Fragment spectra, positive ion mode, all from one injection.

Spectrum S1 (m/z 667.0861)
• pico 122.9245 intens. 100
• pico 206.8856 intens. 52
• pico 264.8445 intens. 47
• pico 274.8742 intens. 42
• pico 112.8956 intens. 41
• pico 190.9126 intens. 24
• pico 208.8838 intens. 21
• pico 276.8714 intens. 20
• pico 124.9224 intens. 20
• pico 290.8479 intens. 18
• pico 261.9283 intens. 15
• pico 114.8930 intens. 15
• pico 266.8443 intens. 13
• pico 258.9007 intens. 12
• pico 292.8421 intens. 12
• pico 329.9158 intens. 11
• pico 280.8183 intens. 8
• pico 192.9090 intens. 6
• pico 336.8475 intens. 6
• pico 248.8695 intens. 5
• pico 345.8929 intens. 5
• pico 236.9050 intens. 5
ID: Likely inorganic or metal-containing ion. (p = 0.65). It comes off at 0.2 min.

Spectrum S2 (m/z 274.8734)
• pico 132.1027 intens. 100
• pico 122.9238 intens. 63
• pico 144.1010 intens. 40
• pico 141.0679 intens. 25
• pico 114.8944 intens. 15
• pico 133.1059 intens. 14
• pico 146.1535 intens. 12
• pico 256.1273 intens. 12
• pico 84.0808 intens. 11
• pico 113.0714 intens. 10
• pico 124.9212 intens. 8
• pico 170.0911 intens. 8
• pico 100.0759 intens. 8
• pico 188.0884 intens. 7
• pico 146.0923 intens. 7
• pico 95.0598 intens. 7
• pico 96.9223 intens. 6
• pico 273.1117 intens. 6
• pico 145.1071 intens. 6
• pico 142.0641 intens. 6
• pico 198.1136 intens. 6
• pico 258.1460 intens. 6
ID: Unassigned. It comes off at 0.2 min.

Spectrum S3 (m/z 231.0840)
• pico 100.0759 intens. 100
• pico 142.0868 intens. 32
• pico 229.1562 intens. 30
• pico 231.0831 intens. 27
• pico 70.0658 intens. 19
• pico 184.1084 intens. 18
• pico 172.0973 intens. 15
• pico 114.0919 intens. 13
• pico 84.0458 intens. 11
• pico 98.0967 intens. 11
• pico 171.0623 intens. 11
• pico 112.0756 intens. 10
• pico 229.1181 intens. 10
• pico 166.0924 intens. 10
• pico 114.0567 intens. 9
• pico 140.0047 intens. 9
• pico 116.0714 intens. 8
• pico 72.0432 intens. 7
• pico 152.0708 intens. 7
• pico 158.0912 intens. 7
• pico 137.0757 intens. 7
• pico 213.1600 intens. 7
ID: Precursor loses C2H4O2 to 171.0623. Small ions: 152.0708 C8H10NO2+, 100.0759 C5H10NO+, 70.0658 C4H8N+. Often a marker: 70.0658 (proline immonium); isomers are possible. It comes off at 0.4 min.

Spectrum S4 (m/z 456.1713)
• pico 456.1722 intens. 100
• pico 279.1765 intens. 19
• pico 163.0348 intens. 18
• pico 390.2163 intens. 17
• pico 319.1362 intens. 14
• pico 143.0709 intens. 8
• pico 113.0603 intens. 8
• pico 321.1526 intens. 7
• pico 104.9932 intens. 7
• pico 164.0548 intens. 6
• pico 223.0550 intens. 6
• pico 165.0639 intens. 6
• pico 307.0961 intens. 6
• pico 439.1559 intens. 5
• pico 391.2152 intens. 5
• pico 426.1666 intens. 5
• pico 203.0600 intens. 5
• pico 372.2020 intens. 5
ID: Ion C17H31N5NaO4S2+, likely [M+Na]+ of C17H31N5O4S2; structure open. Another ion of the same compound would help confirm this. (p = 0.73). It comes off at 0.5 min.
Assigned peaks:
- m/z 456.1722 C17H31N5NaO4S2+ precursor
- m/z 321.1526 C13H22N4NaO4+ (C4H9NS2 lost)
- m/z 307.0961 C12H18N3NaO3S+•
- m/z 165.0639 C6H10N2NaO2+
- m/z 143.0709 C7H11O3+
- m/z 113.0603 C6H9O2+

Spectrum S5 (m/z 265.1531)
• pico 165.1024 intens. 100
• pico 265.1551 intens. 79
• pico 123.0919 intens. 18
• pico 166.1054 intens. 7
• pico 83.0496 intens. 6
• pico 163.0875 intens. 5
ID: Small ions: 165.1024 C9H13N2O+, 123.0919 C7H11N2+, 83.0496 C5H7O+. It comes off at 1.1 min.

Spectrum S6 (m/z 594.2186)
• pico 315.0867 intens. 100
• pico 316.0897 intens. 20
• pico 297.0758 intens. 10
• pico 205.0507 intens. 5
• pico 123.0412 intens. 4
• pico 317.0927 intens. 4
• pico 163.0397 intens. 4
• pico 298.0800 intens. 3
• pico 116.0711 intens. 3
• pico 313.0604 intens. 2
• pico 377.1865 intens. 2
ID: Ion formula probably C28H36NO13+. (p = 0.50). It comes off at 3.1 min.
Assigned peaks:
- m/z 315.0867 C17H15O6+
- m/z 297.0758 C17H13O5+
- m/z 205.0507 C11H9O4+

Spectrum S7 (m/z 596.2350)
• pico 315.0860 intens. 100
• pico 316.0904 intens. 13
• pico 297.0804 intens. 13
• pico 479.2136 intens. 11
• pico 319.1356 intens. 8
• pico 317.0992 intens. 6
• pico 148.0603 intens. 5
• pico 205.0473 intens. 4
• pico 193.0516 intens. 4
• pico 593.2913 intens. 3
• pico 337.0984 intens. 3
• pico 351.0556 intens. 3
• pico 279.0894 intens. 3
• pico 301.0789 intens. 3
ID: Ion formula probably C28H38NO13+. (p = 0.70). It comes off at 3.3 min.
Assigned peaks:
- m/z 315.0860 C17H15O6+
- m/z 148.0603 C5H10NO4+

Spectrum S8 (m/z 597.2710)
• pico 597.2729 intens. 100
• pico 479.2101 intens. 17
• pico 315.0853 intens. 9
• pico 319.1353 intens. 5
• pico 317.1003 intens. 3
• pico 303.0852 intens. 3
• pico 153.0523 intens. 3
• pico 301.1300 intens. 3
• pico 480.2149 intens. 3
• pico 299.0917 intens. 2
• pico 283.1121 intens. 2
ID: Tentative formulas, best first: C28H46NaO10S+ (100% of fragment height). It comes off at 3.3 min.

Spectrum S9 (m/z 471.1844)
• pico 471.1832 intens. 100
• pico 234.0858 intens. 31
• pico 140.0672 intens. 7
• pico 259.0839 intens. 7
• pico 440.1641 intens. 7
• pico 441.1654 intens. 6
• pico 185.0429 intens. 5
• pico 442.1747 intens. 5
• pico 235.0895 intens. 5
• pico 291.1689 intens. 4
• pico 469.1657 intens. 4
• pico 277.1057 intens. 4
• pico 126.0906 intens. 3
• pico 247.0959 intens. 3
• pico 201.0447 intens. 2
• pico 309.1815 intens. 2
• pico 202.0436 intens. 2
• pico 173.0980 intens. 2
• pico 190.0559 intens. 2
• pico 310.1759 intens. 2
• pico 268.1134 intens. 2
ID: Ion C20H32NaO11+, likely [M+Na]+ of C20H32O11; structure open. A better scan would help confirm this. (p = 0.87). It comes off at 3.4 min.
Chance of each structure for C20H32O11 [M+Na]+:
- COc1cc(OC(CO)COC2OC(CO)C(O)C(O)C2O)c(OC)cc1CCCO, p=0.25
- COc1cc(CCCO)cc(OC)c1OC(CO)COC1OC(CO)C(O)C(O)C1O (in silico), p=0.11
- none of these, p=0.64
Assigned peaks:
- m/z 471.1832 C20H32NaO11+ precursor
- m/z 440.1641 C19H29NaO10+•
- m/z 277.1057 C13H18NaO5+ (C7H14O6 lost)
- m/z 247.0959 C14H15O4+
- m/z 234.0858 C11H15NaO4+•
- m/z 185.0429 C6H10NaO5+

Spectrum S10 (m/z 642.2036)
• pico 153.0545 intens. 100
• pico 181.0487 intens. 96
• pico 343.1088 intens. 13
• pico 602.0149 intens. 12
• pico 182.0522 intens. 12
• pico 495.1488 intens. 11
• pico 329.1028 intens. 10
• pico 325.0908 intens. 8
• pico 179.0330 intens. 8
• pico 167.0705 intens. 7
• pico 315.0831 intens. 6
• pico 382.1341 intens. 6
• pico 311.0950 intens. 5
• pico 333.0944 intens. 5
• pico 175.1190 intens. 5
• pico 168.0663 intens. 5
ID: Ion formula probably C28H36NO16+. It comes off at 3.5 min.

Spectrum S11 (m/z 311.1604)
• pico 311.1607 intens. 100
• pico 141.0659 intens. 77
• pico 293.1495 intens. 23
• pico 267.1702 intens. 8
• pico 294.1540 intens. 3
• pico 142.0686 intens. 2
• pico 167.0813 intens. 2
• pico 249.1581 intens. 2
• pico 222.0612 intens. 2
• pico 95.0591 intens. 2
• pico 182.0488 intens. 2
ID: Ion formula probably C15H23N2O5+. This spectrum alone may not be enough to confirm it. (p = 0.57). It comes off at 3.6 min.
Assigned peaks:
- m/z 311.1607 C15H23N2O5+ precursor
- m/z 293.1495 C15H21N2O4+ (H2O lost)
- m/z 267.1702 C14H23N2O3+ (CO2 lost)
- m/z 141.0659 C6H9N2O2+ (C9H14O3 lost)

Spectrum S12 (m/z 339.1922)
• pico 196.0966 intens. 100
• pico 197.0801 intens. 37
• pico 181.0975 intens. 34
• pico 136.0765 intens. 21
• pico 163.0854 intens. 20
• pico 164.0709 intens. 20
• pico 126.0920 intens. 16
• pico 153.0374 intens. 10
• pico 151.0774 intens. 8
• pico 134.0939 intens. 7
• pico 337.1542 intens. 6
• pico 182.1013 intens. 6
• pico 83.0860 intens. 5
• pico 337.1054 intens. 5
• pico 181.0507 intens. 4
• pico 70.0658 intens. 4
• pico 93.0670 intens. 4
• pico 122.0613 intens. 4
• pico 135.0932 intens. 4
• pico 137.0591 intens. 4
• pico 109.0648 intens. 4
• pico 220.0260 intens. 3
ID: Small ions: 136.0765 C8H10NO+, 126.0920 C7H12NO+, 83.0860 C6H11+. Often a marker: 136.0765 (tyrosine immonium); isomers are possible. Tentative formulas, best first: C17H27N2O5+ (60% of fragment height). It comes off at 3.7 min.

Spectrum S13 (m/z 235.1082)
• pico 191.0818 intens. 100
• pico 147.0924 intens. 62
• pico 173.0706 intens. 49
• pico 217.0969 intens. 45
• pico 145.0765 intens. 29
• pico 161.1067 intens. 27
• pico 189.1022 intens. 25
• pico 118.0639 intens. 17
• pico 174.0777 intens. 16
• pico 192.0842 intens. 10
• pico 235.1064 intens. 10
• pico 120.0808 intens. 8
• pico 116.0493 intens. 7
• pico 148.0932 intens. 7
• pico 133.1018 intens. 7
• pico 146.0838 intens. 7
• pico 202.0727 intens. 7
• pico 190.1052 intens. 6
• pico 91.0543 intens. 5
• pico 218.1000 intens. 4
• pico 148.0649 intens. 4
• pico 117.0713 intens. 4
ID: Tentatively 4-(2-hydroxyethyl)-6,7-dimethyl-1H-quinoxaline-2,3-dione, Cc1cc2[nH]c(=O)c(=O)n(CCO)c2cc1C (C12H14N2O3, [M+H]+). (p = 0.58). It comes off at 3.8 min.
Chance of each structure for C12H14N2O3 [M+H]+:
- 4-(2-hydroxyethyl)-6,7-dimethyl-1H-quinoxaline-2,3-dione, Cc1cc2[nH]c(=O)c(=O)n(CCO)c2cc1C, p=0.58
- none of these, p=0.42
Assigned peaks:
- m/z 235.1064 C12H15N2O3+ precursor
- m/z 217.0969 C12H13N2O2+ (H2O lost)
- m/z 191.0818 C10H11N2O2+ (C2H4O lost)
- m/z 189.1022 C11H13N2O+ (CH2O2 lost)
- m/z 173.0706 C10H9N2O+ (C2H6O2 lost)
- m/z 161.1067 C10H13N2+ (C2H2O3 lost)
- m/z 147.0924 C9H11N2+ (C3H4O3 lost)
- m/z 145.0765 C9H9N2+ (C3H6O3 lost)
- m/z 133.1018 C10H13+ (C2H2N2O3 lost)
- m/z 120.0808 C8H10N+ (C4H5NO3 lost)
- m/z 116.0493 C8H6N+ (C4H9NO3 lost)
- m/z 91.0543 C7H7+ (C5H8N2O3 lost)

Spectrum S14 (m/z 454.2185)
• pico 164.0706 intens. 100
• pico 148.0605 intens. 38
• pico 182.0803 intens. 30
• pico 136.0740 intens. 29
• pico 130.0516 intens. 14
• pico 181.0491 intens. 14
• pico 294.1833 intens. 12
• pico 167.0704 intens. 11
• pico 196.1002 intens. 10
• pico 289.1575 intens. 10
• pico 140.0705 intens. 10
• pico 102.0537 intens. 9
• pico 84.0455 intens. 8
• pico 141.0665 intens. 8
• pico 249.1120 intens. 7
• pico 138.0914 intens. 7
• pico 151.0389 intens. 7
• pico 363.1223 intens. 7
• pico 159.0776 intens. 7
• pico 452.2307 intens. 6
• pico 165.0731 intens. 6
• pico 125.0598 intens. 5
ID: Small ions: 138.0914 C8H12NO+, 125.0598 C7H9O2+. It comes off at 3.8 min.

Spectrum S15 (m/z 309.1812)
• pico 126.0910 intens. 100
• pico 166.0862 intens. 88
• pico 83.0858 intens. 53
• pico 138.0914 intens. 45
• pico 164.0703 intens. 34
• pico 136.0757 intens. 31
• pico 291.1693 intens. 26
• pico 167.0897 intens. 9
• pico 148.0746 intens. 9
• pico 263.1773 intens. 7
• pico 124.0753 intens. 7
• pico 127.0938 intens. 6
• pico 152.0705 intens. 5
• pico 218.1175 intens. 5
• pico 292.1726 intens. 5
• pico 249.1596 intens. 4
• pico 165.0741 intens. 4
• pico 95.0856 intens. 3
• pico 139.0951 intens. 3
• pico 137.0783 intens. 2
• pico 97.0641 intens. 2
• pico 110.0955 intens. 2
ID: Ion formula probably C16H25N2O4+. A better scan would help confirm this. (p = 0.89). It comes off at 4.0 min.
Assigned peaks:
- m/z 291.1693 C16H23N2O3+ (H2O lost)
- m/z 249.1596 C14H21N2O2+ (C2H4O2 lost)
- m/z 218.1175 C13H16NO2+ (C3H9NO2 lost)
- m/z 166.0862 C9H12NO2+ (C7H13NO2 lost)
- m/z 164.0703 C9H10NO2+ (C7H15NO2 lost)
- m/z 152.0705 C8H10NO2+ (C8H15NO2 lost)
- m/z 138.0914 C8H12NO+ (C8H13NO3 lost)
- m/z 136.0757 C8H10NO+ (C8H15NO3 lost)
- m/z 126.0910 C7H12NO+ (C9H13NO3 lost)
- m/z 124.0753 C7H10NO+ (C9H15NO3 lost)
- m/z 83.0858 C6H11+

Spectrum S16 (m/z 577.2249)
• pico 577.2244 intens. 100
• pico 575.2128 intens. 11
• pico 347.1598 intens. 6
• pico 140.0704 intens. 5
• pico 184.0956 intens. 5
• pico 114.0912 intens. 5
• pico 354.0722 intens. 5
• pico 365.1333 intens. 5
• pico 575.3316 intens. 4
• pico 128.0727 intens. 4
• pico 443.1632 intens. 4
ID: Ion formula C27H38NaO12+; adduct and structure open. A better scan would help confirm this. It comes off at 4.1 min.

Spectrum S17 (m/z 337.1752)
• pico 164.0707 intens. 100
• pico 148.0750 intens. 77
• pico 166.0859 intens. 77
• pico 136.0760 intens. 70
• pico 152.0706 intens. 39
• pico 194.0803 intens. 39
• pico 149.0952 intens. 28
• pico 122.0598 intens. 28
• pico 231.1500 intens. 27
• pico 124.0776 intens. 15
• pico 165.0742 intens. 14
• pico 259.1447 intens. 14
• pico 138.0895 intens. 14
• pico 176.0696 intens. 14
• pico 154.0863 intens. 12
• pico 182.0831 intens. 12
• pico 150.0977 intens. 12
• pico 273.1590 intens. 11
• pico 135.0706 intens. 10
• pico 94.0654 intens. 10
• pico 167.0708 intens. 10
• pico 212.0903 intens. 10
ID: Ion formula probably C17H25N2O5+. (p = 0.86). It comes off at 4.1 min.
Assigned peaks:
- m/z 273.1590 C16H21N2O2+ (CH2O2 + H2O lost)
- m/z 259.1447 C15H19N2O2+ (C2H6O3 lost)
- m/z 231.1500 C14H19N2O+ (C3H6O4 lost)
- m/z 167.0708 C9H11O3+ (C8H14N2O2 lost)
- m/z 166.0859 C9H12NO2+ (C8H13NO3 lost)
- m/z 164.0707 C9H10NO2+ (C8H15NO3 lost)
- m/z 154.0863 C8H12NO2+ (C9H13NO3 lost)
- m/z 152.0706 C8H10NO2+ (C9H15NO3 lost)
- m/z 148.0750 C9H10NO+ (C8H15NO4 lost)
- m/z 136.0760 C8H10NO+
- m/z 122.0598 C7H8NO+
- m/z 94.0654 C6H8N+

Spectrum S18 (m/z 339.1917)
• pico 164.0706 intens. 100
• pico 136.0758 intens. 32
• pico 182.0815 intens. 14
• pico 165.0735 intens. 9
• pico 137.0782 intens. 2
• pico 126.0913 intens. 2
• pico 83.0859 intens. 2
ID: Tentative formulas, best first: C17H27N2O5+ (79% of fragment height). Under C17H27N2O5+: assigned ions: 182.0815 C9H12NO3+, 164.0706 C9H10NO2+, 136.0758 C8H10NO+. It comes off at 4.2 min.

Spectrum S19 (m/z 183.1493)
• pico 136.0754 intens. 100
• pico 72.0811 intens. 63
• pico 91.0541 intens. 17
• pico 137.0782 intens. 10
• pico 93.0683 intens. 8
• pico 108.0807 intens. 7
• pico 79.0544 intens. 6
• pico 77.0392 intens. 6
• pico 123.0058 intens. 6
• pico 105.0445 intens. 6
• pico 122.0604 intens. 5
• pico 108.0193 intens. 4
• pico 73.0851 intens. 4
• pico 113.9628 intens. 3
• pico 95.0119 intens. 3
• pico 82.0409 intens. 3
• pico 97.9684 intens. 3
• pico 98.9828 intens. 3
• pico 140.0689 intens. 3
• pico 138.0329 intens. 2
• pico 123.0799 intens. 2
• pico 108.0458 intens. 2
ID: Ion formula probably C10H19N2O+. This spectrum alone may not be enough to confirm it. Much of the strong signal is not assigned to this ion. It comes off at 4.3 min.

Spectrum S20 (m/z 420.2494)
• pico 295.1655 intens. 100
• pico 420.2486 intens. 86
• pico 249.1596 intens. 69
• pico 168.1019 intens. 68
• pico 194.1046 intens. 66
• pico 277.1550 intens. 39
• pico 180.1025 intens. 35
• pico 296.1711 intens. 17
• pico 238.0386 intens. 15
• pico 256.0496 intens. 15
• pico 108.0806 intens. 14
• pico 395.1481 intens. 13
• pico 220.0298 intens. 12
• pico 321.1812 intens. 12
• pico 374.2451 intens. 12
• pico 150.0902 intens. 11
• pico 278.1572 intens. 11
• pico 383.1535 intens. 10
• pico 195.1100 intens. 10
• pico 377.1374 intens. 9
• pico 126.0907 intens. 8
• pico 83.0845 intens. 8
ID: Ion formula probably C22H34N3O5+. (p = 0.75). It comes off at 4.3 min.
Assigned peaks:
- m/z 420.2486 C22H34N3O5+ precursor
- m/z 374.2451 C21H32N3O3+ (CH2O2 lost)
- m/z 321.1812 C17H25N2O4+ (C5H9NO lost)
- m/z 295.1655 C15H23N2O4+ (C7H11NO lost)
- m/z 277.1550 C15H21N2O3+ (C7H13NO2 lost)
- m/z 249.1596 C14H21N2O2+ (C8H13NO3 lost)
- m/z 194.1046 C10H14N2O2+•
- m/z 180.1025 C10H14NO2+
- m/z 168.1019 C9H14NO2+
- m/z 126.0907 C7H12NO+
- m/z 108.0806 C7H10N+

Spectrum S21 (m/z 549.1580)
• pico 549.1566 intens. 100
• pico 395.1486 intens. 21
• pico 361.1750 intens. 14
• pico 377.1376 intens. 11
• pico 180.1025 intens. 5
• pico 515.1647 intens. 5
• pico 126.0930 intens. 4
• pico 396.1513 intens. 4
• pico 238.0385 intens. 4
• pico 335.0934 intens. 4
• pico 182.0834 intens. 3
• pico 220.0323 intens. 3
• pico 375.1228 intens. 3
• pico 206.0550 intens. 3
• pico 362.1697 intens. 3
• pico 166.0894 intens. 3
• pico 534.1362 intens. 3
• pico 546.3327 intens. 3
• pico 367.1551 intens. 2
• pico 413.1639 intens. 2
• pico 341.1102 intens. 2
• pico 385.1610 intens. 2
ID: Ion formula probably C24H30NaO13+. A better scan would help confirm this. It comes off at 4.3 min.

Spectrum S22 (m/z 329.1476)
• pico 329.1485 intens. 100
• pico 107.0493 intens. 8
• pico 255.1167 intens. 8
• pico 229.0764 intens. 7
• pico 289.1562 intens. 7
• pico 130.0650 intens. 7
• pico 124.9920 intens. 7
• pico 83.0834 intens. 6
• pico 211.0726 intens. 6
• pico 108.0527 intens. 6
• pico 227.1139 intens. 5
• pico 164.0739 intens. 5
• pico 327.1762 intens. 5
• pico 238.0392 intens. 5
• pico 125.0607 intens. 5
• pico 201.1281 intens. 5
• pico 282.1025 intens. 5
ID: Ion C16H22N2NaO4+, likely [M+Na]+ of C16H22N2O4; structure open. A better scan would help confirm this. (p = 0.89). It comes off at 4.4 min.
Assigned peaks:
- m/z 329.1485 C16H22N2NaO4+ precursor
- m/z 289.1562 C16H21N2O3+ (HNaO lost)
- m/z 201.1281 C14H17O+ (C2H5N2NaO3 lost)
- m/z 130.0650 C9H8N+ (C7H14NNaO4 lost)
- m/z 125.0607 C7H9O2+
- m/z 107.0493 C7H7O+

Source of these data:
Organism or sample type: Homo sapiens
Instrument: maXis
Preparation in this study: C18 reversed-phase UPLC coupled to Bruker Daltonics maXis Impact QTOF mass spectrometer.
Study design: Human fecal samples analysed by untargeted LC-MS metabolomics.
Run details: material: feces; method: C18 reversed-phase UPLC, Bruker maXis Impact QTOF
Data set: ONR - Human- QTOF
Tags: human, fecal
